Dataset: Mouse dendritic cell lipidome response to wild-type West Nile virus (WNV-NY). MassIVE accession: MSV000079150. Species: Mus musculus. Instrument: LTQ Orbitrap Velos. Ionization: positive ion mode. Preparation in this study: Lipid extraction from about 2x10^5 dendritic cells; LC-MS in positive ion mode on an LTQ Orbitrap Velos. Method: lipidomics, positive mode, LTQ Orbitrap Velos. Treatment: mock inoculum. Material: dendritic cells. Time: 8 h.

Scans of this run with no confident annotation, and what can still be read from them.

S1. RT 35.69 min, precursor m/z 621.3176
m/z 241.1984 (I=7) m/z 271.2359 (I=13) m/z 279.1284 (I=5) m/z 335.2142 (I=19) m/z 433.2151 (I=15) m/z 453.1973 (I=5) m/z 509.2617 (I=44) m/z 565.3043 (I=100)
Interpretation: The ion is C33H51O7P2+. This scan alone may not settle the call. Much of the strong signal is not assigned to this ion.

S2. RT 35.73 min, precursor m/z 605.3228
m/z 159.0387 (I=5) m/z 215.0428 (I=11) m/z 222.9976 (I=8) m/z 241.0307 (I=13) m/z 243.1907 (I=7) m/z 271.1756 (I=43) m/z 279.0653 (I=41) m/z 297.0816 (I=16) m/z 335.1551 (I=100) m/z 353.1584 (I=5) m/z 399.2322 (I=5) m/z 493.1844 (I=28) m/z 549.2557 (I=77) [C29H43O6P2+]
Interpretation: Likely Bis (2,4-di-tert-butylphenyl) pentaerythritol diphosphite, CC(C)(C)c1ccc(OP2OCC3(CO2)COP(Oc2ccc(C(C)(C)C)cc2C(C)(C)C)OC3)c(C(C)(C)C)c1 (C33H50O6P2, [M+H]+). This scan alone may not settle the call. Confidence 0.73.
Ranked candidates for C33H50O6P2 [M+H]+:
Bis (2,4-di-tert-butylphenyl) pentaerythritol diphosphite, CC(C)(C)c1ccc(OP2OCC3(CO2)COP(Oc2ccc(C(C)(C)C)cc2C(C)(C)C)OC3)c(C(C)(C)C)c1, p=0.73
something else, p=0.27

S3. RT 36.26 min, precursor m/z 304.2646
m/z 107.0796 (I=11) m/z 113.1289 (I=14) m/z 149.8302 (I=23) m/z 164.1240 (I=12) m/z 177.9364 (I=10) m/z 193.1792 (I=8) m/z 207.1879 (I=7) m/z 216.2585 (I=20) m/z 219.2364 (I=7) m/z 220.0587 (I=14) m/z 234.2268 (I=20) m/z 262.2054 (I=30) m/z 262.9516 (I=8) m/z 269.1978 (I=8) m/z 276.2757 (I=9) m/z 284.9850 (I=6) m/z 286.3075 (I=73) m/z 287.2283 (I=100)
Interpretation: The ion is C18H35NNaO+. Another ion of the same compound would help confirm this. Much of the strong signal is not assigned to this ion.

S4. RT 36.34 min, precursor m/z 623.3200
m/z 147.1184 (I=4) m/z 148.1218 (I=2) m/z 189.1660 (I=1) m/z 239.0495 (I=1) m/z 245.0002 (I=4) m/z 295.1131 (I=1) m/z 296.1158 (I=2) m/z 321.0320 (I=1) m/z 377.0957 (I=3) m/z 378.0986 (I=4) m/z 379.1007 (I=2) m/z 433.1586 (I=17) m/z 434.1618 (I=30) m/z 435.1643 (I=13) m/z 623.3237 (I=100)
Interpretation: Tentative composition C33H51O7P2+. What was isolated is the M+2 isotope of that ion.

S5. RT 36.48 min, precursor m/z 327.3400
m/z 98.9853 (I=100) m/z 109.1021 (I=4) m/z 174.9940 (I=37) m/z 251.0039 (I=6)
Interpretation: The ion is C20H43N2O+. This scan alone may not settle the call.

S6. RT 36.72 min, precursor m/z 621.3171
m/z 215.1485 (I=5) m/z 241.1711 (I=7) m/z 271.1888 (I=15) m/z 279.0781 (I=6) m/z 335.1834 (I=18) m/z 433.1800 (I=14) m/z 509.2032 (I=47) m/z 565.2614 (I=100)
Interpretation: The ion is C33H51O7P2+. This scan alone may not settle the call.

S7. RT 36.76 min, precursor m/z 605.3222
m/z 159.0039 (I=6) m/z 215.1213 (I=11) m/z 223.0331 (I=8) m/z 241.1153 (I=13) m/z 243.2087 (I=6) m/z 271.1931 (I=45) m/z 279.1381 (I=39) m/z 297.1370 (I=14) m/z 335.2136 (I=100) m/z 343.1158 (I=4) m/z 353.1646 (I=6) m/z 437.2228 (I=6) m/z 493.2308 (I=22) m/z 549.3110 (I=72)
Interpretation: The ion is C33H51O6P2+. This scan alone may not settle the call.

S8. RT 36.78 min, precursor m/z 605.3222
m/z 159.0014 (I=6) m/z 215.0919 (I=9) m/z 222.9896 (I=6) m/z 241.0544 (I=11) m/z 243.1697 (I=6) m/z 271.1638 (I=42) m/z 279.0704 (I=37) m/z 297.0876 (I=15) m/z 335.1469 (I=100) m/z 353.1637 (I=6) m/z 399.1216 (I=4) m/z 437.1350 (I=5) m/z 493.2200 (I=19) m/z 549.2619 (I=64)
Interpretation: The ion is C33H51O6P2+. This scan alone may not settle the call.

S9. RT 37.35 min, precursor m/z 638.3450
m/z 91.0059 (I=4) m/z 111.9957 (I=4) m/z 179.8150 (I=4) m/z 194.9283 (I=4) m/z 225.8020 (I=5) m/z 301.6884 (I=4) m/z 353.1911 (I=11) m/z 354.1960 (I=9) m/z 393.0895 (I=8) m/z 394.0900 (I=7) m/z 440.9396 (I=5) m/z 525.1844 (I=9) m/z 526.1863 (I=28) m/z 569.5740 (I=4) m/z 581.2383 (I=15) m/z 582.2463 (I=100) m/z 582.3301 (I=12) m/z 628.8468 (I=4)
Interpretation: Tentative composition C33H54NO7P2+. Another ion of the same compound would help confirm this. Much of the strong signal is not assigned to this ion.

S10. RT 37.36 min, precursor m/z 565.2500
m/z 159.0816 (I=6) [C11H11O+] m/z 193.0428 (I=6) m/z 213.1667 (I=6) [C16H21+] m/z 215.1451 (I=27) [C15H19O+] m/z 223.0544 (I=31) m/z 243.1767 (I=5) [C17H23O+] m/z 271.2083 (I=28) [C19H27O+] m/z 279.1172 (I=48) m/z 299.3072 (I=4) m/z 335.1807 (I=25) m/z 377.0953 (I=9) [C15H23O7P2+] m/z 397.0639 (I=4) [C17H19O7P2+] m/z 453.1271 (I=33) [C21H27O7P2+] m/z 509.1901 (I=100) [C25H35O7P2+] m/z 565.2535 (I=66) [C29H43O7P2+ (precursor)]
Interpretation: Tentative composition C29H43O7P2+. Confidence 0.58.

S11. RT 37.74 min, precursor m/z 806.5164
m/z 152.0081 (I=5) [C3H3N3NaO3+] m/z 184.0751 (I=4) m/z 219.1763 (I=4) m/z 241.1587 (I=4) m/z 370.1773 (I=20) m/z 588.3465 (I=14) m/z 806.5152 (I=100) [C48H69N3NaO6+ (precursor)]
Interpretation: Tentatively CC(C)Cc1cc(Cn2c(=O)n(Cc3cc(CC(C)C)c(O)c(C(C)(C)C)c3)c(=O)n(Cc3cc(CC(C)C)c(O)c(C(C)(C)C)c3)c2=O)cc(C(C)(C)C)c1O or a related isomer (C48H69N3O6, [M+Na]+). Confidence 0.51.
Ranked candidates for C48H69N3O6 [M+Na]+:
Irganox 3114, CC(C)(C)c1cc(Cn2c(=O)n(Cc3cc(C(C)(C)C)c(O)c(C(C)(C)C)c3)c(=O)n(Cc3cc(C(C)(C)C)c(O)c(C(C)(C)C)c3)c2=O)cc(C(C)(C)C)c1O, p=0.30
CC(C)Cc1cc(Cn2c(=O)n(Cc3cc(CC(C)C)c(O)c(C(C)(C)C)c3)c(=O)n(Cc3cc(CC(C)C)c(O)c(C(C)(C)C)c3)c2=O)cc(C(C)(C)C)c1O, p=0.03
something else, p=0.67

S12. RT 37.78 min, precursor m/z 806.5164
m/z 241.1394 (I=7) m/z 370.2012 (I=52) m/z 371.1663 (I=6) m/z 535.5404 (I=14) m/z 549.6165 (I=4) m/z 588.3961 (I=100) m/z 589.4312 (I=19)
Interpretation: Ion C48H69N3NaO6+, likely [M+Na]+ of C48H69N3O6; structure open. Likely class: Benzene and substituted derivatives. This scan alone may not settle the call. Confidence 0.75.
Ranked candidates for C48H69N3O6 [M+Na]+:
Irganox 3114, CC(C)(C)c1cc(Cn2c(=O)n(Cc3cc(C(C)(C)C)c(O)c(C(C)(C)C)c3)c(=O)n(Cc3cc(C(C)(C)C)c(O)c(C(C)(C)C)c3)c2=O)cc(C(C)(C)C)c1O, p=0.30
something else, p=0.70

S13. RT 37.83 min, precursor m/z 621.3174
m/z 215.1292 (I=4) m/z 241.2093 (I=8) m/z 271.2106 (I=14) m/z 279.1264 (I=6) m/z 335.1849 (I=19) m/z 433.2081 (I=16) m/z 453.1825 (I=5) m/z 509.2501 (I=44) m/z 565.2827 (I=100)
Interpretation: The ion is C33H51O7P2+. This scan alone may not settle the call.

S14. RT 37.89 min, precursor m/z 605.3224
m/z 159.0804 (I=5) m/z 215.1303 (I=11) m/z 223.0228 (I=9) m/z 241.0852 (I=11) m/z 243.2551 (I=8) m/z 271.2094 (I=40) [C19H27O+] m/z 279.1225 (I=50) [C22H15+] m/z 297.1596 (I=14) m/z 335.1985 (I=100) m/z 353.2579 (I=5) m/z 399.1093 (I=4) m/z 437.2132 (I=5) m/z 493.2117 (I=27) m/z 549.2903 (I=69) [C30H47O5P2+]
Interpretation: Likely Bis (2,4-di-tert-butylphenyl) pentaerythritol diphosphite, CC(C)(C)c1ccc(OP2OCC3(CO2)COP(Oc2ccc(C(C)(C)C)cc2C(C)(C)C)OC3)c(C(C)(C)C)c1 (C33H50O6P2, [M+H]+). Likely class: Benzene and substituted derivatives. This scan alone may not settle the call. Confidence 0.73.
Ranked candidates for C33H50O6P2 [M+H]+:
Bis (2,4-di-tert-butylphenyl) pentaerythritol diphosphite, CC(C)(C)c1ccc(OP2OCC3(CO2)COP(Oc2ccc(C(C)(C)C)cc2C(C)(C)C)OC3)c(C(C)(C)C)c1, p=0.73
something else, p=0.27

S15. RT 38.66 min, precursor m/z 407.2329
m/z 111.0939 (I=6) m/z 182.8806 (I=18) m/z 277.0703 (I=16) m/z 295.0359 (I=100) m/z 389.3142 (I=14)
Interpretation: The ion is C20H39O4S2+. This scan alone may not settle the call. Much of the strong signal is not assigned to this ion.

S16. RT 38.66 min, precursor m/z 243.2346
m/z 95.0866 (I=15) [C7H11+] m/z 97.1022 (I=13) [C7H13+] m/z 101.0607 (I=8) [C5H9O2+] m/z 103.0764 (I=53) [C5H11O2+] m/z 107.0864 (I=7) [C8H11+] m/z 109.1023 (I=10) [C8H13+] m/z 111.0816 (I=6) [C7H11O+] m/z 117.0922 (I=23) [C6H13O2+] m/z 121.1025 (I=9) [C9H13+] m/z 125.0972 (I=10) [C8H13O+] m/z 131.1078 (I=10) [C7H15O2+] m/z 135.1182 (I=8) m/z 139.1132 (I=8) m/z 145.1238 (I=8) [C8H17O2+] m/z 159.1392 (I=7) [C9H19O2+] m/z 173.1555 (I=7) [C10H21O2+] m/z 187.1711 (I=8) [C11H23O2+] m/z 243.2337 (I=100) [C15H31O2+ (precursor)]
Interpretation: Ion C15H31O2+, likely [M+H]+ of C15H30O2; structure open. Confidence 0.99.
Ranked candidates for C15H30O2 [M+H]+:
Methyl tetradecanoate, CCCCCCCCCCCCCC(=O)OC, p=0.30
something else, p=0.70

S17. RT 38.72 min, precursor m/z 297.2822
m/z 95.0867 (I=13) [C7H11+] m/z 97.1023 (I=5) [C7H13+] m/z 109.1024 (I=9) [C8H13+] m/z 111.1182 (I=4) [C8H15+] m/z 123.1183 (I=7) [C9H15+] m/z 137.1339 (I=3) [C10H17+] m/z 225.2238 (I=22) [C15H29O+] m/z 243.2345 (I=79) [C15H31O2+] m/z 297.2816 (I=100) [C19H37O2+ (precursor)]
Interpretation: Tentative composition C19H37O2+. Confidence 0.81.
Ranked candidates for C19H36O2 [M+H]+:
cyclobutyl pentadecanoate, CCCCCCCCCCCCCCC(=O)OC1CCC1, p=0.14
something else, p=0.86

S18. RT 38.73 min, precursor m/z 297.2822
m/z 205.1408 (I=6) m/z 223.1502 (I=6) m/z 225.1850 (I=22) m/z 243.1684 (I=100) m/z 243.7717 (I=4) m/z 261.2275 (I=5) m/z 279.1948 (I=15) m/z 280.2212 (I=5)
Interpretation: Tentative composition C19H37O2+. This scan alone may not settle the call. Much of the strong signal is not assigned to this ion.

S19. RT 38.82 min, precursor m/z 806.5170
m/z 152.0082 (I=6) [C3H3N3NaO3+] m/z 184.0751 (I=4) m/z 219.1764 (I=5) m/z 241.1586 (I=5) m/z 370.1774 (I=23) m/z 588.3467 (I=16) m/z 806.5153 (I=100) [C48H69N3NaO6+ (precursor)]
Interpretation: Tentatively CC(C)Cc1cc(Cn2c(=O)n(Cc3cc(CC(C)C)c(O)c(C(C)(C)C)c3)c(=O)n(Cc3cc(CC(C)C)c(O)c(C(C)(C)C)c3)c2=O)cc(C(C)(C)C)c1O or a related isomer (C48H69N3O6, [M+Na]+). Confidence 0.51.
Ranked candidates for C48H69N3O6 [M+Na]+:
Irganox 3114, CC(C)(C)c1cc(Cn2c(=O)n(Cc3cc(C(C)(C)C)c(O)c(C(C)(C)C)c3)c(=O)n(Cc3cc(C(C)(C)C)c(O)c(C(C)(C)C)c3)c2=O)cc(C(C)(C)C)c1O, p=0.30
CC(C)Cc1cc(Cn2c(=O)n(Cc3cc(CC(C)C)c(O)c(C(C)(C)C)c3)c(=O)n(Cc3cc(CC(C)C)c(O)c(C(C)(C)C)c3)c2=O)cc(C(C)(C)C)c1O, p=0.03
something else, p=0.67

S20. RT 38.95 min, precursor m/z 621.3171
m/z 215.1273 (I=4) m/z 241.1522 (I=8) m/z 271.1870 (I=13) m/z 279.1650 (I=7) m/z 335.1395 (I=19) m/z 433.1809 (I=18) m/z 453.2014 (I=5) [C23H35O5P2+] m/z 509.2200 (I=42) m/z 565.2570 (I=100) [C29H43O7P2+]
Interpretation: Ion C33H51O7P2+, likely [M+H]+ of C33H50O7P2; structure open. This scan alone may not settle the call. Confidence 0.89.
Ranked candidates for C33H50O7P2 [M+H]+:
CC(C)(C)c1ccc(OP2OCC3(CO2)COP(=O)(Oc2ccc(C(C)(C)C)cc2C(C)(C)C)OC3)c(C(C)(C)C)c1, p=0.29
CC(C)(C)c1ccc(OP2(=O)OCC3(CO2)COP(=O)(c2ccc(C(C)(C)C)cc2C(C)(C)C)OC3)c(C(C)(C)C)c1 (in silico), p=0.03
something else, p=0.68

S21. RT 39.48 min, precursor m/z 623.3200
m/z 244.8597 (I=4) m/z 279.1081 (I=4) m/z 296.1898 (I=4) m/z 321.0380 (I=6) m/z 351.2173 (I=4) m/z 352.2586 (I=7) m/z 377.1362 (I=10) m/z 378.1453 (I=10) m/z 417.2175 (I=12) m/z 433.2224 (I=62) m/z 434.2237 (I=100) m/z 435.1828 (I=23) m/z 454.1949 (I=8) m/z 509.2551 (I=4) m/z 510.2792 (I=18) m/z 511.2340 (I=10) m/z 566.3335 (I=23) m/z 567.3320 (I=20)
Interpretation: Tentative composition C33H51O7P2+. What was isolated is the M+2 isotope of that ion.

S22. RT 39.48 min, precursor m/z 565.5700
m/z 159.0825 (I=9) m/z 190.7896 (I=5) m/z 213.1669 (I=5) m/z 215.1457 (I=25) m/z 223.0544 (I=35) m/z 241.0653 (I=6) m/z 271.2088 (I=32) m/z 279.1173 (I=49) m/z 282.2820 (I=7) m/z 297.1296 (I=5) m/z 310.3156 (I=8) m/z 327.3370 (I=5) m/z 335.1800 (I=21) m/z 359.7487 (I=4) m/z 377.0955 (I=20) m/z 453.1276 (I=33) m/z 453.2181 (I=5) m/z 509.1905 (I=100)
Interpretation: Tentative composition C36H73N2O2+. Much of the strong signal is not assigned to this ion.

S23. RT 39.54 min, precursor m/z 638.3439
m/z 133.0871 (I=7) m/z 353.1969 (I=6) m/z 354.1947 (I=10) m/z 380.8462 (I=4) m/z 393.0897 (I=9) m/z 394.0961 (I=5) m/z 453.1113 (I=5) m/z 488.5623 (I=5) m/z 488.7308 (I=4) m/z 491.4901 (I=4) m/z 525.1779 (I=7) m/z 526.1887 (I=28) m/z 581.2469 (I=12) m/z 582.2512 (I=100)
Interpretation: Tentative composition C33H54NO7P2+. Another ion of the same compound would help confirm this. Much of the strong signal is not assigned to this ion.

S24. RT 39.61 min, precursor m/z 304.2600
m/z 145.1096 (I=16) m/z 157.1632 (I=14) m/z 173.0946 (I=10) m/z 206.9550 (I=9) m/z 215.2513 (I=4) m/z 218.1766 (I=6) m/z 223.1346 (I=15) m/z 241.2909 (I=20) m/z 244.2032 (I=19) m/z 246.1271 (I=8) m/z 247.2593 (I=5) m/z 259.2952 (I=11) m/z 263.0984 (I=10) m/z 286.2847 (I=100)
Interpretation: Tentative composition C18H35NNaO+. Another ion of the same compound would help confirm this. Much of the strong signal is not assigned to this ion.

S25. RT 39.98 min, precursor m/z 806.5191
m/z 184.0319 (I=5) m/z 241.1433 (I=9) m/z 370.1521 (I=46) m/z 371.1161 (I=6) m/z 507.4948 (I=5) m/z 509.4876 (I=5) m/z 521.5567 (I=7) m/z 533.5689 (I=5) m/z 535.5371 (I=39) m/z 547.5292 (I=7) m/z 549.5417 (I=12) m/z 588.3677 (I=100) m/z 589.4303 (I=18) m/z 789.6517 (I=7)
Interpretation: Ion C48H69N3NaO6+, likely [M+Na]+ of C48H69N3O6; structure open. This scan alone may not settle the call. Confidence 0.75.
Ranked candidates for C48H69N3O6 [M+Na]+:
Irganox 3114, CC(C)(C)c1cc(Cn2c(=O)n(Cc3cc(C(C)(C)C)c(O)c(C(C)(C)C)c3)c(=O)n(Cc3cc(C(C)(C)C)c(O)c(C(C)(C)C)c3)c2=O)cc(C(C)(C)C)c1O, p=0.30
something else, p=0.70
